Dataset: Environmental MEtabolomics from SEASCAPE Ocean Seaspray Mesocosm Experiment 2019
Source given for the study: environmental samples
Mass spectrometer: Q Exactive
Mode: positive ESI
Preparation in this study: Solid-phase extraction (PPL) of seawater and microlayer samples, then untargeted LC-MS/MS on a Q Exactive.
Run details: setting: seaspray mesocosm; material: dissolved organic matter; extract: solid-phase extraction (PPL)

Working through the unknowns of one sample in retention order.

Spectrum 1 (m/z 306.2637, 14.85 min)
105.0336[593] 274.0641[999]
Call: Ion formula probably C16H36NO4+. A better scan would help confirm this.

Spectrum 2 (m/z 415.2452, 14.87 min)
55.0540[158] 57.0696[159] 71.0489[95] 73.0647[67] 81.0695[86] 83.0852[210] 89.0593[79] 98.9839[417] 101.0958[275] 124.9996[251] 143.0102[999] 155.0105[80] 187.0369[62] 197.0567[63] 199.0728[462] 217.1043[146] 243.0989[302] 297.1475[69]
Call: Likely formula C18H39O8P ([M+H]+, ion C18H40O8P+). Estimated probability 0.99.
Peaks:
- 55.0540 C4H7+
- 57.0696 C4H9+
- 71.0489 C4H7O+
- 73.0647 C4H9O+
- 81.0695 C6H9+
- 83.0852 C6H11+
- 89.0593 C4H9O2+
- 98.9839 H4O4P+
- 101.0958 C6H13O+
- 124.9996 C2H6O4P+
- 143.0102 C2H8O5P+
- 155.0105 C3H8O5P+
- 187.0369 C4H12O6P+
- 197.0567 C6H14O5P+
- 199.0728 C6H16O5P+
- 243.0989 C8H20O6P+
Ranked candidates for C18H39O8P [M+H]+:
- bis(2-butoxyethyl) 2-(3-hydroxybutoxy)ethyl phosphate, CCCCOCCOP(=O)(OCCOCCCC)OCCOCCC(C)O 30%
- bis(2-butoxyethyl) 2-(2-hydroxybutoxy)ethyl phosphate, CCCCOCCOP(=O)(OCCOCCCC)OCCOCC(O)CC (in silico) 6%
- bis(2-butoxyethyl) 2-(4-hydroxybutoxy)ethyl phosphate, CCCCOCCOP(=O)(OCCOCCCC)OCCOCCCCO 5%
- bis(2-butoxyethyl) 2-(1-hydroxybutoxy)ethyl phosphate, CCCCOCCOP(=O)(OCCOCCCC)OCCOC(O)CCC 5%
- not listed 54%

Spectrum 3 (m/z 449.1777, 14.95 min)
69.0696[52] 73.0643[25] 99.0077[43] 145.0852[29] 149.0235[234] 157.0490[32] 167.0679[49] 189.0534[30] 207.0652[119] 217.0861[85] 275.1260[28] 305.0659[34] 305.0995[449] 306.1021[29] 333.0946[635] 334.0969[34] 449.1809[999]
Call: Fragments with one fitting formula: 99.0077 C4H3O3+, 69.0696 C5H9+. Formula: undetermined. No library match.

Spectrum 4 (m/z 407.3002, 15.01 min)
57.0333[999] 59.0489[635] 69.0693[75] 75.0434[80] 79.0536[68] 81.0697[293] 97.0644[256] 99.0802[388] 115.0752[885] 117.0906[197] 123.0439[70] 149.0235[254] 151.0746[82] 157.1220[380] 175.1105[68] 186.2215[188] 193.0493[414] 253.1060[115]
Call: Likely formula C21H42O7 ([M+H]+, ion C21H43O7+). Likely class: Organooxygen compounds. Estimated probability 0.84.
Peaks:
- 57.0333 C3H5O+
- 59.0489 C3H7O+
- 69.0693 C5H9+
- 75.0434 C3H7O2+
- 79.0536 C6H7+
- 81.0697 C6H9+
- 97.0644 C6H9O+
- 99.0802 C6H11O+
- 115.0752 C6H11O2+
- 117.0906 C6H13O2+
- 123.0439 C7H7O2+
- 151.0746 C9H11O2+
- 157.1220 C9H17O2+
- 175.1105 C12H15O+
Ranked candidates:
- C=CCOCC(C)OCC(C)OCC(C)OCC(C)OCC(C)OCC(C)O as [M+H]+ 49%
- PPG (7), CC(O)COC(C)COC(C)COC(C)COC(C)COC(C)COC(C)CO as [M+H-H2O]+ 4%
- not listed 47%

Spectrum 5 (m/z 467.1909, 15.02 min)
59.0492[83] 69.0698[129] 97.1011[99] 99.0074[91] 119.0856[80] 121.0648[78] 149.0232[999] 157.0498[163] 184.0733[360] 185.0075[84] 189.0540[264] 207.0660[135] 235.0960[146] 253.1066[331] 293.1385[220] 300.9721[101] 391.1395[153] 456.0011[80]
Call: Ranked ion formulas (unconfirmed): C23H31O10+ (score 0.87, explains 83%). The first would be C23H30O10 as [M+H]+. Assuming C23H31O10+: peaks explained: 293.1385 C16H21O5+, 253.1066 C13H17O5+, 235.0960 C13H15O4+, 189.0540 C11H9O3+, 185.0075 C7H5O6+, 157.0498 C7H9O4+, 149.0232 C8H5O3+, 121.0648 C8H9O+, 119.0856 C9H11+, 99.0074 C4H3O3+, 97.1011 C7H13+, 69.0698 C5H9+, 59.0492 C3H7O+. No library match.

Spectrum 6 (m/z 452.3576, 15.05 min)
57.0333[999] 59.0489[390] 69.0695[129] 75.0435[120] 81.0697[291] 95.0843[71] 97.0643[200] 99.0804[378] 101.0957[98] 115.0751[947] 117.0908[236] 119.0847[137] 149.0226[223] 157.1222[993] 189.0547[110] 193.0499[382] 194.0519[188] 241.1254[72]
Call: Likely formula C23H46O7 ([M+NH4]+, ion C23H50NO7+). Estimated probability 0.90.
Peaks:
- 57.0333 C3H5O+
- 59.0489 C3H7O+
- 69.0695 C5H9+
- 75.0435 C3H7O2+
- 81.0697 C6H9+
- 97.0643 C6H9O+
- 99.0804 C6H11O+
- 101.0957 C6H13O+
- 115.0751 C6H11O2+
- 117.0908 C6H13O2+
- 119.0847 C9H11+
- 157.1222 C9H17O2+

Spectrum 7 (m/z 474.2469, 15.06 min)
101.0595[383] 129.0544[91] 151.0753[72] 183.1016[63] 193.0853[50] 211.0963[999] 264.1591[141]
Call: Fragments with one fitting formula: 151.0753 C9H11O2+, 129.0544 C6H9O3+, 101.0595 C5H9O2+. Formula: undetermined. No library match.

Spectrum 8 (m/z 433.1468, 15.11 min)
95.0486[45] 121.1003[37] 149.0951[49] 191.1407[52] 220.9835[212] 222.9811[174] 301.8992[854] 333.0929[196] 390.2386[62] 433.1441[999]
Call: Ion formula probably C20H26NaO9+. A better scan would help confirm this.

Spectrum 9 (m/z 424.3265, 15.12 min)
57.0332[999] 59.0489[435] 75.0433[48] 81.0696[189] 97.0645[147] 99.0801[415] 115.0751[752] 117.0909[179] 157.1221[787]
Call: Tentatively C=CCOCC(C)OCC(C)OCC(C)OCC(C)OCC(C)OCC(C)O (C21H42O7, [M+NH4]+). Likely class: Organooxygen compounds. Estimated probability 0.62.
Peaks:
- 57.0332 C3H5O+
- 59.0489 C3H7O+
- 75.0433 C3H7O2+
- 81.0696 C6H9+
- 97.0645 C6H9O+
- 99.0801 C6H11O+
- 115.0751 C6H11O2+
- 117.0909 C6H13O2+
- 157.1221 C9H17O2+
Ranked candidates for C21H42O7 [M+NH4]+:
- C=CCOCC(C)OCC(C)OCC(C)OCC(C)OCC(C)OCC(C)O 62%
- C=CCOC(C)COC(C)COC(C)COC(C)COC(C)COC(C)CO (in silico) 3%
- not listed 35%

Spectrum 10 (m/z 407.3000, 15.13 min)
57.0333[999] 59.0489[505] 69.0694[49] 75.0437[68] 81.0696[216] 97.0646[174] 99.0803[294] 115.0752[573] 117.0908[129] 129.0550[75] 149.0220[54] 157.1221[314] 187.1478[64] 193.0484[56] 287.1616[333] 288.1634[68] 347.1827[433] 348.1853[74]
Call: [M+H]+ of C21H42O7; a weak lead is C=CCOCC(C)OCC(C)OCC(C)OCC(C)OCC(C)OCC(C)O or something close to it. Likely class: Organooxygen compounds. Estimated probability 0.51.
Peaks:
- 57.0333 C3H5O+
- 59.0489 C3H7O+
- 69.0694 C5H9+
- 75.0437 C3H7O2+
- 81.0696 C6H9+
- 97.0646 C6H9O+
- 99.0803 C6H11O+
- 115.0752 C6H11O2+
- 117.0908 C6H13O2+
- 129.0550 C6H9O3+
- 157.1221 C9H17O2+
- 187.1478 C14H19+
Ranked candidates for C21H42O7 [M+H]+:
- C=CCOCC(C)OCC(C)OCC(C)OCC(C)OCC(C)OCC(C)O 29%
- not listed 71%

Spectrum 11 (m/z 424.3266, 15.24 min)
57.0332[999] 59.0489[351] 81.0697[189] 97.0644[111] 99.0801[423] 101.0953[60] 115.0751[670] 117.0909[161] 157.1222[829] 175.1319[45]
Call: Tentatively C=CCOCC(C)OCC(C)OCC(C)OCC(C)OCC(C)OCC(C)O (C21H42O7, [M+NH4]+). Likely class: Organooxygen compounds. Estimated probability 0.62.
Peaks:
- 57.0332 C3H5O+
- 59.0489 C3H7O+
- 81.0697 C6H9+
- 97.0644 C6H9O+
- 99.0801 C6H11O+
- 101.0953 C6H13O+
- 115.0751 C6H11O2+
- 117.0909 C6H13O2+
- 157.1222 C9H17O2+
- 175.1319 C9H19O3+
Ranked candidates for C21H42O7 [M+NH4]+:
- C=CCOCC(C)OCC(C)OCC(C)OCC(C)OCC(C)OCC(C)O 62%
- C=CCOC(C)COC(C)COC(C)COC(C)COC(C)COC(C)CO (in silico) 3%
- not listed 35%

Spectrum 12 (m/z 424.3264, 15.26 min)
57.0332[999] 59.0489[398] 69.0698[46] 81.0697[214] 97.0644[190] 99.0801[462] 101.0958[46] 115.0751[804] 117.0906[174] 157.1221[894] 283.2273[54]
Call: Tentatively C=CCOCC(C)OCC(C)OCC(C)OCC(C)OCC(C)OCC(C)O (C21H42O7, [M+NH4]+). Estimated probability 0.62.
Peaks:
- 57.0332 C3H5O+
- 59.0489 C3H7O+
- 69.0698 C5H9+
- 81.0697 C6H9+
- 97.0644 C6H9O+
- 99.0801 C6H11O+
- 101.0958 C6H13O+
- 115.0751 C6H11O2+
- 117.0906 C6H13O2+
- 157.1221 C9H17O2+
Ranked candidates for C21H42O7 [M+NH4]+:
- C=CCOCC(C)OCC(C)OCC(C)OCC(C)OCC(C)OCC(C)O 62%
- C=CCOC(C)COC(C)COC(C)COC(C)COC(C)COC(C)CO (in silico) 3%
- not listed 35%

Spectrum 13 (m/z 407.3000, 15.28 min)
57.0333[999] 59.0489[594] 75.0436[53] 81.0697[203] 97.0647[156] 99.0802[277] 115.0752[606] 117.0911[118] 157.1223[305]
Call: Tentatively C=CCOCC(C)OCC(C)OCC(C)OCC(C)OCC(C)OCC(C)O (C21H42O7, [M+H]+). Estimated probability 0.55.
Peaks:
- 57.0333 C3H5O+
- 59.0489 C3H7O+
- 75.0436 C3H7O2+
- 81.0697 C6H9+
- 97.0647 C6H9O+
- 99.0802 C6H11O+
- 115.0752 C6H11O2+
- 117.0911 C6H13O2+
- 157.1223 C9H17O2+
Ranked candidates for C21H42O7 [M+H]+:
- C=CCOCC(C)OCC(C)OCC(C)OCC(C)OCC(C)OCC(C)O 55%
- not listed 45%

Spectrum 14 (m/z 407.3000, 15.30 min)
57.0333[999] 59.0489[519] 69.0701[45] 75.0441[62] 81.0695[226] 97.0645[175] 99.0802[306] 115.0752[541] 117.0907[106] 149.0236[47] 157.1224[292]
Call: Tentatively C=CCOCC(C)OCC(C)OCC(C)OCC(C)OCC(C)OCC(C)O (C21H42O7, [M+H]+). Likely class: Organooxygen compounds. Estimated probability 0.55.
Peaks:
- 57.0333 C3H5O+
- 59.0489 C3H7O+
- 69.0701 C5H9+
- 75.0441 C3H7O2+
- 81.0695 C6H9+
- 97.0645 C6H9O+
- 99.0802 C6H11O+
- 115.0752 C6H11O2+
- 117.0907 C6H13O2+
- 157.1224 C9H17O2+
Ranked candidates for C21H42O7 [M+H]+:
- C=CCOCC(C)OCC(C)OCC(C)OCC(C)OCC(C)OCC(C)O 55%
- not listed 45%

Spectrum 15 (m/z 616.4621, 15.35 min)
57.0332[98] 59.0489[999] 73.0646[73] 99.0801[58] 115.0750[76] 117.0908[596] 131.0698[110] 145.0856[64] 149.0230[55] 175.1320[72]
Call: [M+NH4]+ of C30H62O11, probably PPG (10), CC(O)COC(C)COC(C)COC(C)COC(C)COC(C)COC(C)COC(C)COC(C)COC(C)CO. Estimated probability 0.80.
Peaks:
- 57.0332 C3H5O+
- 59.0489 C3H7O+
- 73.0646 C4H9O+
- 99.0801 C6H11O+
- 115.0750 C6H11O2+
- 117.0908 C6H13O2+
- 131.0698 C6H11O3+
- 145.0856 C7H13O3+
- 149.0230 C8H5O3+
- 175.1320 C9H19O3+
Ranked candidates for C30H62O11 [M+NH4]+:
- PPG (10), CC(O)COC(C)COC(C)COC(C)COC(C)COC(C)COC(C)COC(C)COC(C)COC(C)CO 80%
- CC(O)COC(C)COC(C)COC(C)COC(C)COCC(C)OCC(C)OCC(C)OCC(C)OCC(C)O 6%
- not listed 14%

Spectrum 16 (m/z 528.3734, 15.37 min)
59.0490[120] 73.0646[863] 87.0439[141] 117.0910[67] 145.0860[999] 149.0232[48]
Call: Likely formula C25H50O10 ([M+NH4]+, ion C25H54NO10+). Estimated probability 0.84.
Peaks:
- 59.0490 C3H7O+
- 73.0646 C4H9O+
- 87.0439 C4H7O2+
- 117.0910 C6H13O2+
- 145.0860 C7H13O3+
- 149.0232 C8H5O3+

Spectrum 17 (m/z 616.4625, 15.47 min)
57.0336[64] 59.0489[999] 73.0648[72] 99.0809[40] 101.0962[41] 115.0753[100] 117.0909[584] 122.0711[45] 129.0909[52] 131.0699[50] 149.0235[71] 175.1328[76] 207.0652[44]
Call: [M+NH4]+ of C30H62O11, probably PPG (10), CC(O)COC(C)COC(C)COC(C)COC(C)COC(C)COC(C)COC(C)COC(C)COC(C)CO. Estimated probability 0.80.
Peaks:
- 57.0336 C3H5O+
- 59.0489 C3H7O+
- 73.0648 C4H9O+
- 99.0809 C6H11O+
- 101.0962 C6H13O+
- 115.0753 C6H11O2+
- 117.0909 C6H13O2+
- 129.0909 C7H13O2+
- 131.0699 C6H11O3+
- 149.0235 C8H5O3+
- 175.1328 C9H19O3+
- 207.0652 C11H11O4+
Ranked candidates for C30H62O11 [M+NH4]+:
- PPG (10), CC(O)COC(C)COC(C)COC(C)COC(C)COC(C)COC(C)COC(C)COC(C)COC(C)CO 80%
- CC(O)COC(C)COC(C)COC(C)COC(C)COCC(C)OCC(C)OCC(C)OCC(C)OCC(C)O 6%
- not listed 14%

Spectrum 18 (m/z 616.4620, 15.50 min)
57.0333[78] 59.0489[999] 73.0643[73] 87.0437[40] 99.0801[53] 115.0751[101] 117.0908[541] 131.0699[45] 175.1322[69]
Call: [M+NH4]+ of C30H62O11, probably PPG (10), CC(O)COC(C)COC(C)COC(C)COC(C)COC(C)COC(C)COC(C)COC(C)COC(C)CO. Estimated probability 0.81.
Peaks:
- 57.0333 C3H5O+
- 59.0489 C3H7O+
- 73.0643 C4H9O+
- 87.0437 C4H7O2+
- 99.0801 C6H11O+
- 115.0751 C6H11O2+
- 117.0908 C6H13O2+
- 131.0699 C6H11O3+
- 175.1322 C9H19O3+
Ranked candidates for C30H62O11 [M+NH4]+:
- PPG (10), CC(O)COC(C)COC(C)COC(C)COC(C)COC(C)COC(C)COC(C)COC(C)COC(C)CO 81%
- CC(O)COC(C)COC(C)COC(C)COC(C)COCC(C)OCC(C)OCC(C)OCC(C)OCC(C)O 6%
- not listed 13%

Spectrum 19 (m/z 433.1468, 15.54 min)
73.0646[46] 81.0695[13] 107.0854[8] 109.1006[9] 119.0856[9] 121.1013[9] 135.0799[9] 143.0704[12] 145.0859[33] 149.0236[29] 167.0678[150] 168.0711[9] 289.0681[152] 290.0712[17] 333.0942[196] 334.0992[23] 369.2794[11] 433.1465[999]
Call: Ion formula probably C20H26NaO9+. Estimated probability 0.66.
Peaks:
- 73.0646 C4H9O+
- 81.0695 C6H9+
- 107.0854 C8H11+
- 109.1006 C8H13+
- 119.0856 C9H11+
- 121.1013 C9H13+
- 135.0799 C9H11O+
- 143.0704 C7H11O3+
- 145.0859 C7H13O3+
- 149.0236 C8H5O3+
- 167.0678 C7H12NaO3+
- 289.0681 C13H14NaO6+
- 333.0942 C15H18NaO7+
- 433.1465 C20H26NaO9+ (precursor)

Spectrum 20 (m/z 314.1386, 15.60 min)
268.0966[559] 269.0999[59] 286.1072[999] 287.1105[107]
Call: [M+H]+ of C18H19NO4, probably Coumarin 314, CCOC(=O)c1cc2cc3c4c(c2oc1=O)CCCN4CCC3. Estimated probability 0.86.
Peaks:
- 268.0966 C16H14NO3+ (loss of C2H6O)
- 286.1072 C16H16NO4+ (loss of C2H4)
Ranked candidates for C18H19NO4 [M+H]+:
- Coumarin 314, CCOC(=O)c1cc2cc3c4c(c2oc1=O)CCCN4CCC3 86%
- not listed 14%

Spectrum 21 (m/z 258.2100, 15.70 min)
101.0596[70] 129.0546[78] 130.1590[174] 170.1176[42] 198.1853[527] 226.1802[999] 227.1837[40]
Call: Formula: undetermined. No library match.

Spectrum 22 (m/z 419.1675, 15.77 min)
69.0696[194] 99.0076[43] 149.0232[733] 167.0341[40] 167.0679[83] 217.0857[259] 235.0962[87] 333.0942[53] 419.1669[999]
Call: Ion formula probably C20H28NaO8+. A better scan would help confirm this. Estimated probability 0.87.
Peaks:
- 69.0696 C5H9+
- 99.0076 C4H3O3+
- 149.0232 C8H5O3+
- 167.0341 C8H7O4+
- 167.0679 C7H12NaO3+
- 217.0857 C13H13O3+
- 235.0962 C13H15O4+
- 333.0942 C15H18NaO7+ (loss of C5H10O)
- 419.1669 C20H28NaO8+ (precursor)

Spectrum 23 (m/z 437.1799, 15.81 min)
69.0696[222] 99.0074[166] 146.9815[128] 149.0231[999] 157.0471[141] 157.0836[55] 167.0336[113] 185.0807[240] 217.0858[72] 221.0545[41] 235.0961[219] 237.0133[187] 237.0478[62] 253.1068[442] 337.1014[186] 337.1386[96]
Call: Ion formula probably C22H29O9+. Another ion of the same compound would help confirm this. Estimated probability 0.70.
Peaks:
- 69.0696 C5H9+
- 99.0074 C4H3O3+
- 149.0231 C8H5O3+
- 167.0336 C8H7O4+
- 185.0807 C9H13O4+
- 217.0858 C13H13O3+
- 235.0961 C13H15O4+
- 253.1068 C13H17O5+

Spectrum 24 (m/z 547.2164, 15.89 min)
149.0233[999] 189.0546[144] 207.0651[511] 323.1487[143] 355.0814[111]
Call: Ion formula probably C28H35O11+. Estimated probability 0.58.
Peaks:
- 149.0233 C8H5O3+
- 189.0546 C11H9O3+
- 207.0651 C11H11O4+
- 323.1487 C17H23O6+
- 355.0814 C19H15O7+

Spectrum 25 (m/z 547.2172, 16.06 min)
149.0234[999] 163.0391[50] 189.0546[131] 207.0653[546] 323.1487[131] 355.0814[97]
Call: Ion formula probably C28H35O11+. Estimated probability 0.58.
Peaks:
- 149.0234 C8H5O3+
- 163.0391 C9H7O3+
- 189.0546 C11H9O3+
- 207.0653 C11H11O4+
- 323.1487 C17H23O6+
- 355.0814 C19H15O7+
